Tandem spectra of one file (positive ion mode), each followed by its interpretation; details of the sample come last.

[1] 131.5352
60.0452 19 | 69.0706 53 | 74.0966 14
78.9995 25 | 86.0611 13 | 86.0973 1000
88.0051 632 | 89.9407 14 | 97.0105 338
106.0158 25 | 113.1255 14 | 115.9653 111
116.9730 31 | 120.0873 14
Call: No confident formula. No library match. RT = 5.9 min

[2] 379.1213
55.0551 46 C4H7+ | 67.0550 75 C5H7+ | 68.9977 52 C3HO2+
79.0548 69 C6H7+ | 93.0711 49 C7H9+ | 95.0451 38
95.1136 39 | 99.9367 37 | 107.0504 274 C7H7O+
135.0823 42 C9H11O+ | 147.0460 71 C9H7O2+ | 153.0198 122 C7H5O4+
165.0199 1000 C8H5O4+ | 183.0304 291 C8H7O5+ | 273.0781 188 C15H13O5+
279.2334 62 | 285.0782 386 C16H13O5+ (loss of C6H6O) | 297.2463 64
379.1213 332 C22H19O6+ (precursor)
Call: C22H19O6+; most likely C22H18O6 as [M+H]+. No structure assigned. This scan alone may not settle the call. Estimated probability 0.90. RT = 5.9 min.
Possible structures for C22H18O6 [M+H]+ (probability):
- Phelligrin A, O=C1CC(c2ccc(O)cc2)Oc2cc(O)c(Cc3ccccc3O)c(O)c21 0.14
- O=C1CC(c2ccc(O)cc2)Oc2c(Cc3ccc(O)cc3)c(O)cc(O)c21 0.04
- O=C1CC(c2ccc(O)cc2)Oc2c(Cc3ccccc3O)c(O)cc(O)c21 (in silico) 0.04
- other 0.78

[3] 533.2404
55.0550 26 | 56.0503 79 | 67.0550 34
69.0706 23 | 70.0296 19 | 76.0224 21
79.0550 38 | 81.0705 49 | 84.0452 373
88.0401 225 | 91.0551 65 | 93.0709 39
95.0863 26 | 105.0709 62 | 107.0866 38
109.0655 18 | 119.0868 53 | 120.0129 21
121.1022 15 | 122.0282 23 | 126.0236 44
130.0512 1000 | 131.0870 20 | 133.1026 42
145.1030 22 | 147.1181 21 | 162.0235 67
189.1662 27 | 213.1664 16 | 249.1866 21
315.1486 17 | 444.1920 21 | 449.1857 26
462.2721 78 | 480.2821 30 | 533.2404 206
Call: Low-mass fragments fit 88.0401 C3H6NO2+, 84.0452 C4H6NO+, 56.0503 C3H6N+. Candidate ion formulas, none certain: C32H34N2NaO4+, score 0.35. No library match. RT = 5.9 min

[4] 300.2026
55.0550 222 C4H7+ | 57.0706 66 C4H9+ | 67.0550 322 C5H7+
69.0707 317 C5H9+ | 79.0550 688 C6H7+ | 81.0707 408 C6H9+
83.0499 142 C5H7O+ | 83.0863 101 C6H11+ | 85.1020 67 C6H13+
91.0553 163 C7H7+ | 93.0709 1000 C7H9+ | 95.0865 277 C7H11+
97.0658 77 C6H9O+ | 105.0711 88 C8H9+ | 107.0501 57 C7H7O+
107.0866 534 C8H11+ | 109.1021 118 C8H13+ | 117.0709 57 C9H9+
119.0866 106 C9H11+ | 121.0661 146 C8H9O+ | 121.1024 377 C9H13+
123.1181 140 C9H15+ | 125.0612 78 C7H9O2+ | 135.0818 118 C9H11O+
139.0769 174 C8H11O2+ | 149.0974 69 C10H13O+ | 153.0929 104 C9H13O2+
161.1339 119 C12H17+ | 163.1497 988 C12H19+ | 167.1084 65 C10H15O2+
177.1654 65 C13H21+ | 187.1500 142 | 205.1603 145
223.1717 124 C14H23O2+ (loss of C2H7NS) | 283.1753 607 C16H27O2S+ (loss of NH3) | 300.2019 115 C16H30NO2S+ (precursor)
Call: Best ion formula, uncertain: C16H30NO2S+. This scan alone may not settle the call. Estimated probability 0.85. RT = 5.9 min

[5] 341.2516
55.0550 59 C4H7+ | 79.0551 110 C6H7+ | 80.0298 79
81.0707 164 C6H9+ | 91.0551 113 C7H7+ | 93.0708 126 C7H9+
95.0867 127 C7H11+ | 97.0660 85 C6H9O+ | 105.0707 145 C8H9+
107.0865 152 C8H11+ | 109.1022 75 C8H13+ | 119.0870 113 C9H11+
122.0788 70 | 131.0867 157 C10H11+ | 133.1023 86 C10H13+
145.1032 175 C11H13+ | 145.9562 79 | 147.1191 91 C11H15+
148.9423 72 | 157.1030 110 C12H13+ | 159.1181 92 C12H15+
161.1334 85 C12H17+ | 171.1187 240 C13H15+ | 185.1345 98 C14H17+
194.9225 82 | 199.1498 100 C15H19+ | 201.1673 76
213.1656 89 C16H21+ | 233.8799 77 | 281.2285 199 C21H29+ (loss of C2H4O2)
315.8684 71 | 341.2510 1000 C23H33O2+ (precursor)
Call: Composition C23H33O2+; not identified further. This scan alone may not settle the call. Estimated probability 0.97. RT = 5.9 min

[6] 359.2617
52.9859 37 | 55.0549 42 C4H7+ | 67.0549 79 C5H7+
81.0706 57 C6H9+ | 83.0862 81 C6H11+ | 93.0709 72 C7H9+
95.0863 103 C7H11+ | 104.0593 44 | 105.0710 133 C8H9+
107.0864 83 C8H11+ | 109.1023 66 C8H13+ | 119.0869 82 C9H11+
121.1021 78 C9H13+ | 131.0866 101 C10H11+ | 133.1028 108 C10H13+
145.1028 96 C11H13+ | 157.1031 104 C12H13+ | 159.1184 98 C12H15+
171.1183 155 C13H15+ | 173.1349 62 C13H17+ | 185.1338 90 C14H17+
197.1329 56 C15H17+ | 198.9708 51 | 199.1498 94 C15H19+
206.9186 52 | 213.1298 67 C15H17O+ | 213.1658 101 C16H21+
219.7831 48 | 227.1817 47 C17H23+ | 231.1401 79 C15H19O2+
239.1813 63 C18H23+ | 253.8530 45 | 281.2286 73 C21H29+ (loss of C2H6O3)
323.2382 100 C23H31O+ (loss of 2 H2O) | 341.2505 1000 C23H33O2+ (loss of H2O) | 359.2614 132 C23H35O3+ (precursor)
Call: C23H35O3+; most likely C23H38O5 as [M+H-2H2O]+. No structure assigned. Estimated probability 0.70. RT = 5.9 min.
Possible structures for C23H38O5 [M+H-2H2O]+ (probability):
- Noravicholic acid, CC(CC(=O)O)C1C(O)CC2C3C(O)CC4CC(O)CCC4(C)C3CCC21C 0.07
- Norcholic acid, CC(CC(=O)O)C1CCC2C3C(O)CC4CC(O)CCC4(C)C3CC(O)C12C 0.07
- other 0.86

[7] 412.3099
79.0549 34 | 81.0706 68 C6H9+ | 83.0862 27
93.0707 57 C7H9+ | 95.0865 70 C7H11+ | 105.0709 92 C8H9+
107.0866 89 C8H11+ | 109.1024 33 | 119.0868 81 C9H11+
121.1025 40 C9H13+ | 131.0868 42 C10H11+ | 133.1024 65 C10H13+
143.0871 27 | 145.1027 58 C11H13+ | 147.1180 48 C11H15+
157.1028 43 C12H13+ | 159.1185 73 C12H15+ | 161.1339 45 C12H17+
171.1185 127 C13H15+ | 173.1342 59 C13H17+ | 185.1342 64 C14H17+
187.1502 30 | 197.1339 33 | 199.1501 67 C15H19+
213.1300 55 C15H17O+ | 213.1656 94 C16H21+ | 231.1396 44
233.1559 26 | 239.1813 31 | 279.2137 38
281.2287 90 C21H29+ | 305.2289 39 | 323.2399 101 C23H31O+ (loss of H11NO4)
341.2504 1000 C23H33O2+ (loss of H9NO3) | 359.2612 484 C23H35O3+ (loss of 2 H2O + NH3) | 377.2724 55 C23H37O4+ (loss of H2O + NH3)
Call: [M+NH4]+ of C23H38O5; a weak lead is Norcholic acid, CC(CC(=O)O)C1CCC2C3C(O)CC4CC(O)CCC4(C)C3CC(O)C12C or something close to it. This scan alone may not settle the call. Estimated probability 0.69. RT = 5.9 min.
Possible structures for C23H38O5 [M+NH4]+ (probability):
- Norcholic acid, CC(CC(=O)O)C1CCC2C3C(O)CC4CC(O)CCC4(C)C3CC(O)C12C 0.11
- CC(CCC(=O)O)C1CCC2C1C(O)CC1C2C(O)CC2CC(O)CCC21C 0.05
- Noravicholic acid, CC(CC(=O)O)C1C(O)CC2C3C(O)CC4CC(O)CCC4(C)C3CCC21C 0.03
- CC(CCC(=O)O)C1CCC2C3C(O)CC4CC(O)CCC4C3CC(O)C12C 0.03
- CC12CCC(O)CC1CC(O)C1C2CC(O)C2(C)C(CCCC(=O)O)CCC12 0.03
- other 0.75

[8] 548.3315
55.0550 62 C4H7+ | 67.0550 76 C5H7+ | 69.0707 52 C5H9+
79.0550 58 C6H7+ | 81.0707 145 C6H9+ | 91.0553 59 C7H7+
93.0709 77 C7H9+ | 95.0865 136 C7H11+ | 105.0709 62 C8H9+
107.0867 168 C8H11+ | 109.0660 58 C7H9O+ | 109.1025 224 C8H13+
119.0867 131 C9H11+ | 123.0814 64 C8H11O+ | 127.1128 73 C8H15O+
133.1028 67 C10H13+ | 135.1185 72 C10H15+ | 143.0868 78 C11H11+
145.1030 138 C11H13+ | 147.1186 69 C11H15+ | 157.1030 87 C12H13+
159.1184 156 C12H15+ | 171.1188 93 | 173.1343 66 C13H17+
183.1186 80 C14H15+ | 185.1345 86 | 197.1340 73 C15H17+
223.1497 48 | 225.1655 47 | 253.1976 97
271.2085 56 | 379.3028 330 | 397.3138 1000 C24H45O2S+
415.3249 570 C24H47O3S+ | 468.3722 693 C27H50NO5+ (loss of SO3) | 468.4362 58
Call: Composition C27H50NO8S+; not identified further. Likely class: Steroids and steroid derivatives. This scan alone may not settle the call. Estimated probability 0.98. RT = 6.0 min

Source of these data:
Organism or sample type: Mus musculus
MS platform: Q Exactive
Dataset: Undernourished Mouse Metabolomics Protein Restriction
